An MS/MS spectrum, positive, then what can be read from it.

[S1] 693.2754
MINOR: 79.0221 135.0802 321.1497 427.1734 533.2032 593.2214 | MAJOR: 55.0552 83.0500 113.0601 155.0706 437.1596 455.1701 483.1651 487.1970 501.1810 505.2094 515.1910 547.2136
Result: Tentative composition C34H45O15+. It comes off at 167 s.
Peak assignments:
533.2032 = C27H33O11+
515.1910 = C27H31O10+
505.2094 = C26H33O10+
501.1810 = C19H33O15+
487.1970 = C26H31O9+
483.1651 = C26H27O9+
455.1701 = C25H27O8+
437.1596 = C25H25O7+
321.1497 = C21H21O3+
155.0706 = C8H11O3+
135.0802 = C9H11O+
113.0601 = C6H9O2+
83.0500 = C5H7O+
55.0552 = C4H7+

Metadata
Organism: Astrotrichilia valiandra
Mass spectrometer: Q Exactive
Sample metadata: method: Q Exactive, reverse phase C18, ESI positive; material: leaves; extract: ethyl acetate (100%)
Title: sdiv ecometabolomics toydataset
